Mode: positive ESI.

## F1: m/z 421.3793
149.1321 (6, C11H17+), 196.1695 (3), 237.2334 (2), 238.2168 (100, C15H28NO+), 239.2200 (18), 255.2432 (59, C15H31N2O+), 256.2466 (10), 421.3794 (3, C26H49N2O2+ (precursor))
Annotation: Tentatively N-[4-(undec-10-enoylamino)butyl]undec-10-enamide, C=CCCCCCCCCC(=O)NCCCCNC(=O)CCCCCCCCC=C or a related isomer (C26H48N2O2, [M+H]+). Retention time: 8.1 min.
Structure candidates for C26H48N2O2 [M+H]+, most likely first: N-[4-(undec-10-enoylamino)butyl]undec-10-enamide, C=CCCCCCCCCC(=O)NCCCCNC(=O)CCCCCCCCC=C, p=65% | something else, p=35%

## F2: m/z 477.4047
84.0806 (38, C5H10N+), 128.1074 (17, C7H14NO+), 224.1998 (77, C14H26NO+), 238.2168 (100, C15H28NO+), 239.2157 (11), 255.2438 (72, C15H31N2O+), 256.2471 (22), 267.2439 (95), 268.2449 (22), 293.2559 (29), 294.2472 (15), 311.2682 (18, C18H35N2O2+), 421.3779 (16, C26H49N2O2+), 475.3419 (11)
Annotation: Ion formula probably C29H53N2O3+. Retention time: 8.2 min.

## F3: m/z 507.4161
84.0806 (100, C5H10N+), 110.0719 (15), 121.0991 (8), 129.1018 (28, C6H13N2O+), 130.0846 (39), 147.1142 (34), 156.0771 (37), 250.2153 (24, C16H28NO+), 278.2494 (42), 313.2491 (26, C17H33N2O3+), 314.2611 (8), 341.2833 (45), 342.2838 (23), 507.4159 (8, C30H55N2O4+ (precursor))
Annotation: Ion formula probably C30H55N2O4+. Retention time: 8.3 min.

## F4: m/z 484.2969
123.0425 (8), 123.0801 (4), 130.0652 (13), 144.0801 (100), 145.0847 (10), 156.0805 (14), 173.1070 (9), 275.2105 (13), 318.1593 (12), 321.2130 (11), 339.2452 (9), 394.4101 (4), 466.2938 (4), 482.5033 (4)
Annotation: By mass alone: 173.1070 C11H13N2+, 156.0805 C11H10N+, 144.0801 C10H10N+, 130.0652 C9H8N+. No formula scored well. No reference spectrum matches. Retention time: 7.7 min.

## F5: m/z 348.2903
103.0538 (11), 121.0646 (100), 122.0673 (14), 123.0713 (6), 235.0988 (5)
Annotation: By mass alone: 121.0646 C8H9O+, 103.0538 C8H7+. Ranked ion formulas (unconfirmed): C22H38NO2+ (score 0.50, explains 61%). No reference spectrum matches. Retention time: 8.0 min.

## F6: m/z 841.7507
237.2321 (2), 238.2168 (28, C15H28NO+), 239.2201 (5), 255.2432 (75, C15H31N2O+), 256.2462 (13), 421.3793 (100, C26H49N2O2+), 422.3826 (29), 423.3860 (4), 443.3623 (5, C28H47N2O2+)
Annotation: Tentatively N-[4-(undec-10-enoylamino)butyl]undec-10-enamide, C=CCCCCCCCCC(=O)NCCCCNC(=O)CCCCCCCCC=C or a related isomer (C26H48N2O2, [2M+H]+). Another ion of the same compound would help confirm this. Retention time: 8.1 min.

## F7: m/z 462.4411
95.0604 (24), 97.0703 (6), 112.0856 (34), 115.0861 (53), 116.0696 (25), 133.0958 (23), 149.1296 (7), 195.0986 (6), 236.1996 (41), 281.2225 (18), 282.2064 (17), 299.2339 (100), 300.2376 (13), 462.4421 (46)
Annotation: By mass alone: 116.0696 C5H10NO2+, 115.0861 C5H11N2O+, 95.0604 C5H7N2+. No formula scored well. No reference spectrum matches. Retention time: 7.7 min.

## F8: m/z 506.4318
86.0600 (8, C4H8NO+), 110.0713 (14, C5H8N3+), 112.1106 (9), 156.0764 (15, C6H10N3O2+), 157.1333 (56, C8H17N2O+), 224.2010 (89, C14H26NO+), 225.2038 (11), 238.2174 (23), 312.2980 (10), 322.2847 (100, C19H36N3O+), 323.2821 (37), 340.2967 (96), 341.2985 (33), 506.4266 (7, C30H56N3O3+ (precursor))
Annotation: Ion C30H56N3O3+, likely [M+H]+ of C30H55N3O3; structure open. Retention time: 7.8 min.
Structure candidates for C30H55N3O3 [M+H]+, most likely first: CC(=O)N(CCC(C)CCC=C(C)C)CCN(CCN(CCC(C)CCC=C(C)C)C(C)=O)C(C)=O, p=28% | something else, p=72%

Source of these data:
Instrument: maXis
Preparation in this study: Fatty acids chemically coupled to amines; crude mixtures analysed by LC-MS/MS on a Bruker maXis Q-ToF in positive mode, Kinetex polar C18 column, water/acetonitrile with 0.1% formic acid gradient.
Sample metadata: method: LC-MS/MS positive mode, maXis Q-ToF; run type: standard; material: synthetic N-acyl amide mixture from C11:1 fatty acid
Data set: Synthetic mixtures of acyl amides
